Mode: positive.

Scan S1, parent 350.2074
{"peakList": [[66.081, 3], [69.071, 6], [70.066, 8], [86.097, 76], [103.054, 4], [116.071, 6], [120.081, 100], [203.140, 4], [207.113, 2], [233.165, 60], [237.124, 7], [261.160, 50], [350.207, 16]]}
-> Fragments with one fitting formula: 120.081 C8H10N+, 116.071 C5H10NO2+. Commonly read as 120.081 (phenylalanine immonium), though other structures fit. It comes off at 1.9 min.

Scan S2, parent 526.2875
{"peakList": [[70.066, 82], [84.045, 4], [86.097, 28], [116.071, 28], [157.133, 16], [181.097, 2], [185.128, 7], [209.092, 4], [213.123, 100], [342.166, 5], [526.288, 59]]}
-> Fragments with one fitting formula: 157.133 C8H17N2O+, 116.071 C5H10NO2+, 86.097 C5H12N+. Commonly read as 86.097 (leucine or isoleucine immonium), though other structures fit. It comes off at 2.0 min.

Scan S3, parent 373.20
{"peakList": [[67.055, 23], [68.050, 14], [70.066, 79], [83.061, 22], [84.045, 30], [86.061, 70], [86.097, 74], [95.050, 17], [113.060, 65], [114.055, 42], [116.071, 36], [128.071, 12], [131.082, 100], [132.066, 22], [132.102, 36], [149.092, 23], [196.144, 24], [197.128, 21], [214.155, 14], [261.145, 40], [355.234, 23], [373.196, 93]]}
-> Fragments with one fitting formula: 149.092 C5H13N2O3+, 132.102 C6H14NO2+, 132.066 C5H10NO3+, 131.082 C5H11N2O2+, 128.071 C6H10NO2+, 116.071 C5H10NO2+, 114.055 C5H8NO2+, 113.060 C6H9O2+, 95.050 C6H7O+. It comes off at 2.0 min.

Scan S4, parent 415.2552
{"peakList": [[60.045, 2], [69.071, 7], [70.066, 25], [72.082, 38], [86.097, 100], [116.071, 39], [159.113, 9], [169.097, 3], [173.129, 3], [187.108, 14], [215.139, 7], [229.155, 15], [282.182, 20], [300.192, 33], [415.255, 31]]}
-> Fragments with one fitting formula: 159.113 C7H15N2O2+, 116.071 C5H10NO2+. It comes off at 2.1 min.

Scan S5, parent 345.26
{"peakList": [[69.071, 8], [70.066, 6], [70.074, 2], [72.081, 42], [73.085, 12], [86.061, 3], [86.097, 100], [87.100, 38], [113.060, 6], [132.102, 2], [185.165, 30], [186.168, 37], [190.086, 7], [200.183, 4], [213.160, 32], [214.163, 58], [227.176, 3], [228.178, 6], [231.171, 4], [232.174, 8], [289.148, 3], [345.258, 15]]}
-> Fragments with one fitting formula: 113.060 C6H9O2+, 86.097 C5H12N+. Commonly read as 86.097 (leucine or isoleucine immonium), though other structures fit. It comes off at 2.2 min.

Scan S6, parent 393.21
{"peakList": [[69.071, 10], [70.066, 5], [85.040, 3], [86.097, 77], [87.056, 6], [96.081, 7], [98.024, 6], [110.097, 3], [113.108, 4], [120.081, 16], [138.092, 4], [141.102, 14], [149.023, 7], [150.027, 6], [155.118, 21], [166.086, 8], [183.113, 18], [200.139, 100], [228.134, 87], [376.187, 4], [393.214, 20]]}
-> Fragments with one fitting formula: 155.118 C8H15N2O+, 141.102 C7H13N2O+, 120.081 C8H10N+, 98.024 C4H4NO2+, 96.081 C6H10N+, 86.097 C5H12N+. Commonly read as 120.081 (phenylalanine immonium), 86.097 (leucine or isoleucine immonium), though other structures fit. It comes off at 2.2 min.

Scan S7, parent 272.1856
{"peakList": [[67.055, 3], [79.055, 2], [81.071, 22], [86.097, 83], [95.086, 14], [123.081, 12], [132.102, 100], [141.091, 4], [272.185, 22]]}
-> Fragments with one fitting formula: 132.102 C6H14NO2+, 123.081 C8H11O+, 95.086 C7H11+. It comes off at 2.3 min.

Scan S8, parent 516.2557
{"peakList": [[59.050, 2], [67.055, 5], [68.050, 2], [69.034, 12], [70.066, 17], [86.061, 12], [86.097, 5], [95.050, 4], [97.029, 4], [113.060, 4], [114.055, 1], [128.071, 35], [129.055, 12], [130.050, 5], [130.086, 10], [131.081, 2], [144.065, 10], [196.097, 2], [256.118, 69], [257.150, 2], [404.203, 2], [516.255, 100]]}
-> Fragments with one fitting formula: 144.065 C6H10NO3+, 130.086 C6H12NO2+, 130.050 C5H8NO3+, 129.055 C6H9O3+, 128.071 C6H10NO2+, 113.060 C6H9O2+, 97.029 C5H5O2+, 95.050 C6H7O+, 86.097 C5H12N+. It comes off at 2.3 min.

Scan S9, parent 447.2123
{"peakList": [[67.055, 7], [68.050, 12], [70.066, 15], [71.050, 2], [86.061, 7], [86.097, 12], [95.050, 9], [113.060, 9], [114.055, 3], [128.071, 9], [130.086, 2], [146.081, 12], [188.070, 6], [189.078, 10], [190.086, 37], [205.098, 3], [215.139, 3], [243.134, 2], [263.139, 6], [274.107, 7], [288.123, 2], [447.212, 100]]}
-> Fragments with one fitting formula: 146.081 C6H12NO3+, 130.086 C6H12NO2+, 128.071 C6H10NO2+, 114.055 C5H8NO2+, 113.060 C6H9O2+, 95.050 C6H7O+, 86.097 C5H12N+, 71.050 C4H7O+. Commonly read as 86.097 (leucine or isoleucine immonium), though other structures fit. It comes off at 2.3 min.

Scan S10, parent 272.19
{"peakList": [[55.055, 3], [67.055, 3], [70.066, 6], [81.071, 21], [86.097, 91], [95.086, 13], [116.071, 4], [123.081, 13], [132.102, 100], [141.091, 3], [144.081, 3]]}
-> Fragments with one fitting formula: 95.086 C7H11+, 86.097 C5H12N+. Commonly read as 86.097 (leucine or isoleucine immonium), though other structures fit. It comes off at 2.3 min.

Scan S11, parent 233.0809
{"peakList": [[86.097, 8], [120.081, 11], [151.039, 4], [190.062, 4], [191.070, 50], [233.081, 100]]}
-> Fragments with one fitting formula: 151.039 C8H7O3+, 86.097 C5H12N+. Commonly read as 86.097 (leucine or isoleucine immonium), though other structures fit. It comes off at 2.4 min.

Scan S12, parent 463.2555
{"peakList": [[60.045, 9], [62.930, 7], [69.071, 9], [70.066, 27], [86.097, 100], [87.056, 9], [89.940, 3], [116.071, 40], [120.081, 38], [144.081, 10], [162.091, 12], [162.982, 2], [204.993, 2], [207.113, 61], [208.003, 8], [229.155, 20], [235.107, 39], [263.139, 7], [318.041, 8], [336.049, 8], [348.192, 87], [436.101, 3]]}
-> Fragments with one fitting formula: 162.091 C10H12NO+, 144.081 C10H10N+, 120.081 C8H10N+, 116.071 C5H10NO2+, 87.056 C3H7N2O+, 86.097 C5H12N+. Commonly read as 120.081 (phenylalanine immonium), 86.097 (leucine or isoleucine immonium), though other structures fit. It comes off at 2.4 min.

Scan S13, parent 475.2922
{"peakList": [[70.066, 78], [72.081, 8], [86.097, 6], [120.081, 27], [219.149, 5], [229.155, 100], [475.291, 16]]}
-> Fragments with one fitting formula: 120.081 C8H10N+, 72.081 C4H10N+. Commonly read as 120.081 (phenylalanine immonium), though other structures fit. It comes off at 2.4 min.

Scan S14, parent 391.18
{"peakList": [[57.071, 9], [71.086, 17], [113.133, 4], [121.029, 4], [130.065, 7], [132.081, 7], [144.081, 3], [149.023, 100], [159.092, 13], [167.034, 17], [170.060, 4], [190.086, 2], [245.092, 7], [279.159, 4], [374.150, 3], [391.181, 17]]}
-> Fragments with one fitting formula: 159.092 C10H11N2+, 132.081 C9H10N+, 130.065 C9H8N+. It comes off at 2.5 min.

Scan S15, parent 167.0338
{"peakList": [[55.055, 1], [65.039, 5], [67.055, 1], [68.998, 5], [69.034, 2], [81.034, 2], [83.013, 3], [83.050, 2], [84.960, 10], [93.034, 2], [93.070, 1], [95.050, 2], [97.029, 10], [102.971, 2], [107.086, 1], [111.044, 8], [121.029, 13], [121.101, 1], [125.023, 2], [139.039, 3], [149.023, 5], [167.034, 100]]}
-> Fragments with one fitting formula: 139.039 C7H7O3+, 125.023 C6H5O3+, 111.044 C6H7O2+, 97.029 C5H5O2+, 95.050 C6H7O+, 93.034 C6H5O+, 81.034 C5H5O+. It comes off at 2.5 min.

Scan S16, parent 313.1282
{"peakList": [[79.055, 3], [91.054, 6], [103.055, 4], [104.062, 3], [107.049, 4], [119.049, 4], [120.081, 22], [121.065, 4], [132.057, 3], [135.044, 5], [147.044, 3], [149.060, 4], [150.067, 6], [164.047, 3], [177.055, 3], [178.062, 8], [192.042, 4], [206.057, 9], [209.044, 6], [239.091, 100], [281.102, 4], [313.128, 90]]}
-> Fragments with one fitting formula: 120.081 C8H10N+, 91.054 C7H7+. Commonly read as 120.081 (phenylalanine immonium), though other structures fit. It comes off at 2.6 min.

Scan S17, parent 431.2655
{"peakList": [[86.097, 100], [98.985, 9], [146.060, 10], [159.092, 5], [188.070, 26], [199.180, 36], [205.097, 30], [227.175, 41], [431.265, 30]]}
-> Fragments with one fitting formula: 146.060 C9H8NO+, 86.097 C5H12N+. Commonly read as 86.097 (leucine or isoleucine immonium), though other structures fit. It comes off at 2.6 min.

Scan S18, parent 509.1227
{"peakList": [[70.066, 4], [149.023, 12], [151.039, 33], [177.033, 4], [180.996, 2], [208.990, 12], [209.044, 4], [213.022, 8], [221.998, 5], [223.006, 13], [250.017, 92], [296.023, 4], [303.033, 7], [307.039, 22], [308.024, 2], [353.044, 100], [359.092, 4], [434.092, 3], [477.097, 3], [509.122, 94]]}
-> Fragments with one fitting formula: 151.039 C8H7O3+, 149.023 C8H5O3+. It comes off at 2.6 min.

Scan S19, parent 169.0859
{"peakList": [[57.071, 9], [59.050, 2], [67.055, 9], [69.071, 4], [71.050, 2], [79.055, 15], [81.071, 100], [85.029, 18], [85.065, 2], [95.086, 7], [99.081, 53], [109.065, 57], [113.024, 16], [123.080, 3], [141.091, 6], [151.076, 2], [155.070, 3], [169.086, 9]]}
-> Fragments with one fitting formula: 141.091 C8H13O2+, 113.024 C5H5O3+, 109.065 C7H9O+, 99.081 C6H11O+, 95.086 C7H11+. It comes off at 2.6 min.

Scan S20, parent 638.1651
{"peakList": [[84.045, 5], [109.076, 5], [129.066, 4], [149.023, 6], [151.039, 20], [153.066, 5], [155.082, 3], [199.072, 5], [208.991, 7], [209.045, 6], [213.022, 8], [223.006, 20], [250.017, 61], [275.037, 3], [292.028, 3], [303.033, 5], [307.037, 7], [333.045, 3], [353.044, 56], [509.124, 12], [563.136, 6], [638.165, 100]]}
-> Fragments with one fitting formula: 153.066 C7H9N2O2+, 151.039 C8H7O3+, 129.066 C5H9N2O2+, 109.076 C6H9N2+. It comes off at 2.6 min.

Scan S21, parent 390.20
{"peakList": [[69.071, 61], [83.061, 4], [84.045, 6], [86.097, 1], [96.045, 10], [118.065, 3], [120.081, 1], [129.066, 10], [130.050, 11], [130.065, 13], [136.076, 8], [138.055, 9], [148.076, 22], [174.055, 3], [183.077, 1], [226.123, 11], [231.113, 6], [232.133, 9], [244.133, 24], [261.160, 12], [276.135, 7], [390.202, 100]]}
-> Fragments with one fitting formula: 148.076 C9H10NO+, 138.055 C7H8NO2+, 136.076 C8H10NO+, 130.065 C9H8N+, 130.050 C5H8NO3+, 129.066 C5H9N2O2+, 96.045 C5H6NO+. Commonly read as 130.065 (indole methylene), though other structures fit. It comes off at 2.7 min.

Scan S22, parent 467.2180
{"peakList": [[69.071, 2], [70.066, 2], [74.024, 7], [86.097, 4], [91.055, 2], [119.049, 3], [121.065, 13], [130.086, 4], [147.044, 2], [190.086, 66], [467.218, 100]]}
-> Fragments with one fitting formula: 130.086 C6H12NO2+, 121.065 C8H9O+. It comes off at 2.7 min.

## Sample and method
Organism: Penicillium glabrum
Mass spectrometer: Q Exactive Plus
Preparation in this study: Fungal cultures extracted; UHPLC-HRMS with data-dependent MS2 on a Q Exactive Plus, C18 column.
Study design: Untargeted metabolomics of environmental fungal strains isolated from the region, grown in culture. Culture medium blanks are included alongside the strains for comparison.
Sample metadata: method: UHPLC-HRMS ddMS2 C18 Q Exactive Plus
Dataset: environmental fungi dataset 01
Tags: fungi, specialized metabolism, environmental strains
